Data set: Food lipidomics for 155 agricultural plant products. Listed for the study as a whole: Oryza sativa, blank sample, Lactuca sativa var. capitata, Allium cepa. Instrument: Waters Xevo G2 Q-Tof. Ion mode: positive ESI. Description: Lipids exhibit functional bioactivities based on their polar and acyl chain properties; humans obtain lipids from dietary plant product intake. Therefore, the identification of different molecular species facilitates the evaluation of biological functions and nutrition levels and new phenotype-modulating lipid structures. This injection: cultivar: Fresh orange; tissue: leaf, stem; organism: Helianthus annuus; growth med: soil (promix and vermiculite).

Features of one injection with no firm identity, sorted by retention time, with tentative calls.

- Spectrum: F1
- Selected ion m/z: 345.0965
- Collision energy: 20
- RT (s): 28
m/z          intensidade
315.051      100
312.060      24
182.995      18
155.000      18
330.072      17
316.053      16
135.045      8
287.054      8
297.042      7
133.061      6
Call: Likely Nevadensin, COc1ccc(-c2cc(=O)c3c(O)c(OC)c(O)c(OC)c3o2)cc1 or a close isomer (C18H16O7, [M+H]+). This scan alone may not settle the call.
Annotated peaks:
135.045 C8H7O2+
287.054 C15H11O6+ loss of C3H6O
297.042 C16H9O6+ loss of C2H8O
315.051 C16H11O7+ loss of C2H6
Candidates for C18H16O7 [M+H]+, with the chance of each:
Xanthomicrol, COc1c(OC)c(O)c2c(=O)cc(-c3ccc(O)cc3)oc2c1OC, p=0.22
Nevadensin, COc1ccc(-c2cc(=O)c3c(O)c(OC)c(O)c(OC)c3o2)cc1, p=0.10
Pedunculin, COc1ccc(-c2cc(=O)c3c(O)c(OC)c(OC)c(O)c3o2)cc1, p=0.03
something else, p=0.65

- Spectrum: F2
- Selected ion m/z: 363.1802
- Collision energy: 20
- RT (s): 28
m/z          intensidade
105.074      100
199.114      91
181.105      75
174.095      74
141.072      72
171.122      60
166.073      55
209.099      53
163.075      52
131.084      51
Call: C20H27O6+; most likely C20H26O6 as [M+H]+. No structure assigned. Some main peaks are unassigned, so the spectrum may be mixed.

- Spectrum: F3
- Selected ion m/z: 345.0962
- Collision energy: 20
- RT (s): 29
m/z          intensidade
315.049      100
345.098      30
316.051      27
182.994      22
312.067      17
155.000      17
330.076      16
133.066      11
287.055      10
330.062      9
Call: Likely Nevadensin, COc1ccc(-c2cc(=O)c3c(O)c(OC)c(O)c(OC)c3o2)cc1 or a close isomer (C18H16O7, [M+H]+). This scan alone may not settle the call.
Annotated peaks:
133.066 C9H9O+
287.055 C15H11O6+ loss of C3H6O
315.049 C16H11O7+ loss of C2H6
345.098 C18H17O7+ (precursor)
Candidates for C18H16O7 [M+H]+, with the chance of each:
Xanthomicrol, COc1c(OC)c(O)c2c(=O)cc(-c3ccc(O)cc3)oc2c1OC, p=0.22
Nevadensin, COc1ccc(-c2cc(=O)c3c(O)c(OC)c(O)c(OC)c3o2)cc1, p=0.10
Pedunculin, COc1ccc(-c2cc(=O)c3c(O)c(OC)c(OC)c(O)c3o2)cc1, p=0.03
something else, p=0.65

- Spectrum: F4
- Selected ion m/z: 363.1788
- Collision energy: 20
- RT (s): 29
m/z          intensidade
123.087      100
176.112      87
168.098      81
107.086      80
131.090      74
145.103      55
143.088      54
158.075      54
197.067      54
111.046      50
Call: Ion formula C20H27O6+; adduct and structure open. This scan alone may not settle the call. Some main peaks are unassigned, so the spectrum may be mixed.

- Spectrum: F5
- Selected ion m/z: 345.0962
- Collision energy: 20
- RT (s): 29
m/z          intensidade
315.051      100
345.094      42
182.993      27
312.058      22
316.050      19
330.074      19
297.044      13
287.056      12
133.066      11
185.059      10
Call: Likely Nevadensin, COc1ccc(-c2cc(=O)c3c(O)c(OC)c(O)c(OC)c3o2)cc1 (C18H16O7, [M+H]+). Class: Flavonoids.
Annotated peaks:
185.059 C12H9O2+ loss of C6H8O5
287.056 C15H11O6+ loss of C3H6O
315.051 C16H11O7+ loss of C2H6
345.094 C18H17O7+ (precursor)
Candidates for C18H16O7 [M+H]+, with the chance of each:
Nevadensin, COc1ccc(-c2cc(=O)c3c(O)c(OC)c(O)c(OC)c3o2)cc1, p=0.74
something else, p=0.26

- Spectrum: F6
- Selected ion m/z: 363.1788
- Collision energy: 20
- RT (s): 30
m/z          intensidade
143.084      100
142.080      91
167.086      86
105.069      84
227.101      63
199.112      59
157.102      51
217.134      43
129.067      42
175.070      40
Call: Ion formula C20H27O6+; adduct and structure open. This scan alone may not settle the call. Some main peaks are unassigned, so the spectrum may be mixed.

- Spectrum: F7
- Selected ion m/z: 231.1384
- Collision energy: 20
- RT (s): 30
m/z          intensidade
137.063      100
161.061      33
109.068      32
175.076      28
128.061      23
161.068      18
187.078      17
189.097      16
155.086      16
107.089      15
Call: Ion formula C15H19O2+; adduct and structure open. This scan alone may not settle the call. Some main peaks are unassigned, so the spectrum may be mixed.

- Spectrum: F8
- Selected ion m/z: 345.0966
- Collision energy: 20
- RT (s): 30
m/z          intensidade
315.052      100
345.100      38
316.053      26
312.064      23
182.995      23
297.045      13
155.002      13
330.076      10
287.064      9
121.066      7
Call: Tentatively Nevadensin, COc1ccc(-c2cc(=O)c3c(O)c(OC)c(O)c(OC)c3o2)cc1 or a related isomer (C18H16O7, [M+H]+). Class: Flavonoids.
Annotated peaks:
121.066 C8H9O+
315.052 C16H11O7+ loss of C2H6
345.100 C18H17O7+ (precursor)
Candidates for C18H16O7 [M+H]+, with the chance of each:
Nevadensin, COc1ccc(-c2cc(=O)c3c(O)c(OC)c(O)c(OC)c3o2)cc1, p=0.20
COc1cccc(-c2cc(=O)c3c(O)c(OC)c(O)c(OC)c3o2)c1, p=0.10
Xanthomicrol, COc1c(OC)c(O)c2c(=O)cc(-c3ccc(O)cc3)oc2c1OC, p=0.09
something else, p=0.61

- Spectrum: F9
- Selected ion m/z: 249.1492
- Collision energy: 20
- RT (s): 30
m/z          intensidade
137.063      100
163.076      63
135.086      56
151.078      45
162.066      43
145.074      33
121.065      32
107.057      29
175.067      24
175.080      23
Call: Ion formula probably C15H21O3+. This ion alone may not settle the call. Some main peaks are unassigned, so the spectrum may be mixed.

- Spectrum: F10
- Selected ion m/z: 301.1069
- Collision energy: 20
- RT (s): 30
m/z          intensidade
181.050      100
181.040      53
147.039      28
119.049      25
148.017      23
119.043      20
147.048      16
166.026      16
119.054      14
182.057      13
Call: Ion formula probably C17H17O5+. Class: Flavonoids.
Annotated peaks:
119.049 C8H7O+ loss of C9H10O4
181.050 C9H9O4+ loss of C8H8O
Candidates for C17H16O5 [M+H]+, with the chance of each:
Farrerol, Cc1c(O)c(C)c2c(c1O)C(=O)CC(c1ccc(O)cc1)O2, p=0.10
something else, p=0.90

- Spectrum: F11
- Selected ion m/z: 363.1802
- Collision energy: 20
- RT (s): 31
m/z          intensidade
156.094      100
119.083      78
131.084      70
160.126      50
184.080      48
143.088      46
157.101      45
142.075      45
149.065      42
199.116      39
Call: C20H27O6+; most likely C20H26O6 as [M+H]+. No structure assigned. Some main peaks are unassigned, so the spectrum may be mixed.

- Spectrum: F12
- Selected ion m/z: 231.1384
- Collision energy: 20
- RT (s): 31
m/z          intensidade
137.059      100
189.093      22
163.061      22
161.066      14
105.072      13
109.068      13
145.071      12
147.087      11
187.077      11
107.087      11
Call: Ion formula C15H19O2+; adduct and structure open. This scan alone may not settle the call.
Annotated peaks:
107.087 C8H11+ loss of C7H8O2
137.059 C8H9O2+ loss of C7H10
187.077 C12H11O2+ loss of C3H8
189.093 C12H13O2+ loss of C3H6

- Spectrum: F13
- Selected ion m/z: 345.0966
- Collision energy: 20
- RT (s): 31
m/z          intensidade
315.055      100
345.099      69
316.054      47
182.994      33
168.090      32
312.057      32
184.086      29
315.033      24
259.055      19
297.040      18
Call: Ion formula C18H17O7+; adduct and structure open. Some main peaks are unassigned, so the spectrum may be mixed.

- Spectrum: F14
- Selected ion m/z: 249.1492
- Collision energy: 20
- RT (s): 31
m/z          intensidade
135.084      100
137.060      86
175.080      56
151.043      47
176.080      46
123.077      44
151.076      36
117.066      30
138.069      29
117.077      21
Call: Ion formula probably C15H21O3+. This ion alone may not settle the call. Some main peaks are unassigned, so the spectrum may be mixed.

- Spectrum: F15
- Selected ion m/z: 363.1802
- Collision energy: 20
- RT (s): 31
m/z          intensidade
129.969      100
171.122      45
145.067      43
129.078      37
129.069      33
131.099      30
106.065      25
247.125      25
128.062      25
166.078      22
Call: Ion formula probably C20H27O6+. This scan alone may not settle the call. Some main peaks are unassigned, so the spectrum may be mixed.
